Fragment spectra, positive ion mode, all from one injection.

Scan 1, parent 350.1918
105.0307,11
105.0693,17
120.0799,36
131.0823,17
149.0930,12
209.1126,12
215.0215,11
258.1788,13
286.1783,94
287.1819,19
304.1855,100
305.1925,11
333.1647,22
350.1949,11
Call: Best ion formula, uncertain: C17H29NNaO5+. This ion alone may not settle the call. Confidence 0.84. Observed at 3.7 min.
Fragment ions: 105.0307: C5H6NaO+; 105.0693: C8H9+; 149.0930: C8H14NaO+; 209.1126: C10H18NaO3+; 286.1783: C16H25NNaO2+ loss of CH2O2 + H2O; 304.1855: C16H27NNaO3+ loss of CH2O2; 333.1647: C17H26NaO5+ loss of NH3; 350.1949: precursor

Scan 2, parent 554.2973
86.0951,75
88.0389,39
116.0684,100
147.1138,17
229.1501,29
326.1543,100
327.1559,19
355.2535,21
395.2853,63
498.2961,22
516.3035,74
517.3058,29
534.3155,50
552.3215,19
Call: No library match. No confident formula. Small ions: 88.0389 C3H6NO2+, 86.0951 C5H12N+. Commonly read as 86.0951 (leucine or isoleucine immonium), though other structures fit. Observed at 5.2 min.

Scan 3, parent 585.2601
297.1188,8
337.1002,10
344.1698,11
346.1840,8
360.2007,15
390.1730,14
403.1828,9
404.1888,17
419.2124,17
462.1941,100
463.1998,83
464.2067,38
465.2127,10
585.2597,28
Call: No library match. Formula candidates: C22H41N4O14+, score 0.10. Observed at 4.7 min.

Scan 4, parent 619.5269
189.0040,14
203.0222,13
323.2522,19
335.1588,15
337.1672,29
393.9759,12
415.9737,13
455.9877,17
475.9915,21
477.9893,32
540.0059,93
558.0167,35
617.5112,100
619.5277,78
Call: Best ion formula, uncertain: C37H72NaO5+. This ion alone may not settle the call. Much of the strong signal is not assigned to this ion. Observed at 11.4 min.

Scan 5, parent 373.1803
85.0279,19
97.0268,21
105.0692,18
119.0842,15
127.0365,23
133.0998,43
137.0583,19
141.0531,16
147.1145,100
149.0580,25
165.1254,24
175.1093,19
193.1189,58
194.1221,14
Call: Composition C18H29O8+; not identified further. Much of the strong signal is not assigned to this ion. Observed at 4.0 min.

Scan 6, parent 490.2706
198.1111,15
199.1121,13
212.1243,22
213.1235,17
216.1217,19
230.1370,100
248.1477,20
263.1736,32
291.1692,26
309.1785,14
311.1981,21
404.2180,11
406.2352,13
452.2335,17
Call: Ion C22H40N3O9+, likely [M+H]+ of C22H39N3O9; structure open. Likely class: Carboxylic acids and derivatives. A better scan would help confirm this. Confidence 0.87. Observed at 2.4 min.
Ranked candidates for C22H39N3O9 [M+H]+: 0.08 CC(C)CC(NCC(=O)C(O)C(O)C(O)CO)C(=O)NC(C(=O)N1CCCC1C(=O)O)C(C)C (in silico); 0.04 CCC(C)C(NCC(=O)C(O)C(O)C(O)CO)C(=O)NC(C(=O)N1CCCC1C(=O)O)C(C)C (in silico); 0.88 something else
Fragment ions: 198.1111: C10H16NO3+; 199.1121: C14H15O+; 212.1243: C6H18N3O5+; 213.1235: C10H17N2O3+; 216.1217: C10H18NO4+; 230.1370: C11H20NO4+; 248.1477: C11H22NO5+; 263.1736: C15H23N2O2+; 309.1785: C16H25N2O4+; 404.2180: C21H30N3O5+ loss of CH10O4; 406.2352: C21H32N3O5+ loss of CH8O4

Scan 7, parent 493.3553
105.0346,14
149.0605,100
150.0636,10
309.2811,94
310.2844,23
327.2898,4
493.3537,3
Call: Ion C29H49O6+, likely [M+H]+ of C29H48O6; structure open. A better scan would help confirm this. Confidence 0.88. Observed at 8.6 min.
Ranked candidates for C29H48O6 [M+H]+: 0.16 CCCCCCC(O)CCCCCCCCCCC(=O)OCCOCCOC(=O)c1ccccc1 (in silico); 0.84 something else
Fragment ions: 105.0346: C7H5O+; 149.0605: C9H9O2+; 309.2811: C20H37O2+; 493.3537: precursor

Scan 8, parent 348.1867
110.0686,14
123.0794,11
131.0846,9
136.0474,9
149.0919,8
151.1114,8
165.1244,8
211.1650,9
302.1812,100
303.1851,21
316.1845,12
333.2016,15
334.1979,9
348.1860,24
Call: Best ion formula, uncertain: C18H26N3O4+. A better scan would help confirm this. Observed at 4.3 min.

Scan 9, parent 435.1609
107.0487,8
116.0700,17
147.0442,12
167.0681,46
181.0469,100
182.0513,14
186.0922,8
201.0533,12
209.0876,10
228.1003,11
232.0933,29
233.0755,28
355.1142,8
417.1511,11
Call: Composition C22H27O9+; not identified further. A better scan would help confirm this. Much of the strong signal is not assigned to this ion. Observed at 3.3 min.

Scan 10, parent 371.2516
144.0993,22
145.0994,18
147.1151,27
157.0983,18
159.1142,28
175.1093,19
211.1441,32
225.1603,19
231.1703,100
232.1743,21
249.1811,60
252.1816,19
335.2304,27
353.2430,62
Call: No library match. Formula candidates: C19H35N2O5+, score 0.58. The first would be C19H34N2O5 as [M+H]+. Assuming C19H35N2O5+: fragments: 353.2430 C19H33N2O4+, 335.2304 C19H31N2O3+, 252.1816 C11H26NO5+, 249.1811 C11H25N2O4+, 231.1703 C11H23N2O3+, 225.1603 C12H21N2O2+, 211.1441 C11H19N2O2+, 175.1093 C7H15N2O3+, 159.1142 C7H15N2O2+, 157.0983 C7H13N2O2+, 147.1151 C11H15+, 145.0994 C11H13+. Neutral losses: H2O to 353.2430, 2 H2O to 335.2304. Observed at 4.5 min.

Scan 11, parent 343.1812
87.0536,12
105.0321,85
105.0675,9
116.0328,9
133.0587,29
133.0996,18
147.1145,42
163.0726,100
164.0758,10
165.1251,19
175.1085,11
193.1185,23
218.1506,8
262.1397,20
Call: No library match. No confident formula. Small ions: 116.0328 C4H6NO3+, 87.0536 C3H7N2O+. Observed at 4.4 min.

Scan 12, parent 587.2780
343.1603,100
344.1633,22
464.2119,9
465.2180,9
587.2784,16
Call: Ion C33H39N4O6+, likely [M+H]+ of C33H38N4O6; structure open. Likely class: Tetrapyrroles and derivatives. A better scan would help confirm this. Confidence 0.90. Observed at 4.1 min.
Ranked candidates for C33H38N4O6 [M+H]+: 0.12 C=CC1=C(C)C(Cc2[nH]c(C=C3N=C(CC4NC(=O)C(C)=C4C=C)C(C)=C3CCC(=O)O)c(CCC(=O)O)c2C)NC1=O (in silico); 0.88 something else
Fragment ions: 343.1603: C14H23N4O6+

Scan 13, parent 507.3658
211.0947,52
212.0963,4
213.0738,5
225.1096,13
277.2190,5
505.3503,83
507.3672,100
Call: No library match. Formula candidates: C30H51O6+, score 0.63. The first would be C30H50O6 as [M+H]+. Assuming C30H51O6+: main product ions: 277.2190 C18H29O2+, 225.1096 C12H17O4+, 213.0738 C10H13O5+, 211.0947 C11H15O4+. Observed at 9.0 min.

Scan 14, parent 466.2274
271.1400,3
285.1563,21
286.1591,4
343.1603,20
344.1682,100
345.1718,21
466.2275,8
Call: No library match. Formula candidates: C20H36NO11+, score 0.40. Observed at 3.8 min.

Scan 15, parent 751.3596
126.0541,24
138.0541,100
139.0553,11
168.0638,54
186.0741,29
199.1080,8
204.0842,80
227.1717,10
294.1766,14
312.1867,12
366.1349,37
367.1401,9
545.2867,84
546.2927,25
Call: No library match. No confident formula. Observed at 3.2 min.

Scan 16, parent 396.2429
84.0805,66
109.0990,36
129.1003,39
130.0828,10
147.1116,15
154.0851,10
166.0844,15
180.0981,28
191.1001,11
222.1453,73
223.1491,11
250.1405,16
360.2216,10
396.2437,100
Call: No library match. No confident formula. Neutral losses: 2 H2O to 360.2216. Small ions: 84.0805 C5H10N+. Commonly read as 84.0805 (lysine or pipecolate immonium), though other structures fit. Observed at 4.5 min.

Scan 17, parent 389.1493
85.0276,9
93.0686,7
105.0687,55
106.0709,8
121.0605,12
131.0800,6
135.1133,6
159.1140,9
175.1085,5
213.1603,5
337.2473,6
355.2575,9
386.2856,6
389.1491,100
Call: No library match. Formula candidates: C23H21N2O4+, score 0.09. Small ions: 131.0800 C5H11N2O2+. Observed at 5.3 min.

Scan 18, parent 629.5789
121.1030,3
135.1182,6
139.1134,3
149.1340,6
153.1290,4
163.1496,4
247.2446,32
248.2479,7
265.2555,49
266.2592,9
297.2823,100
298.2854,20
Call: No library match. No confident formula. Small ions: 149.1340 C11H17+, 135.1182 C10H15+. Observed at 8.2 min.

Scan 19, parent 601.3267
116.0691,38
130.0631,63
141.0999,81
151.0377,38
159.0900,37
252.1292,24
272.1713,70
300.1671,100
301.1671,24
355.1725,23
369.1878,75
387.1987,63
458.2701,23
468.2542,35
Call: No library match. No confident formula. Small ions: 116.0691 C5H10NO2+. Observed at 3.9 min.

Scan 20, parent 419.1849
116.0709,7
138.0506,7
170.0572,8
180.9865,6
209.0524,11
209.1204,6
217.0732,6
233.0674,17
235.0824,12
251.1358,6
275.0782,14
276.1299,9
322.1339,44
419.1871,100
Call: Ion C18H28N4NaO6+, likely [M+Na]+ of C18H28N4O6; structure open. This ion alone may not settle the call. Confidence 0.76. Observed at 3.1 min.
Fragment ions: 116.0709: C5H10NO2+; 233.0674: C10H9N4O3+; 276.1299: C12H19N3NaO3+; 322.1339: C13H21N3NaO5+ loss of C5H7NO; 419.1871: precursor

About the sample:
Species: Homo sapiens
Mass spectrometer: maXis
Preparation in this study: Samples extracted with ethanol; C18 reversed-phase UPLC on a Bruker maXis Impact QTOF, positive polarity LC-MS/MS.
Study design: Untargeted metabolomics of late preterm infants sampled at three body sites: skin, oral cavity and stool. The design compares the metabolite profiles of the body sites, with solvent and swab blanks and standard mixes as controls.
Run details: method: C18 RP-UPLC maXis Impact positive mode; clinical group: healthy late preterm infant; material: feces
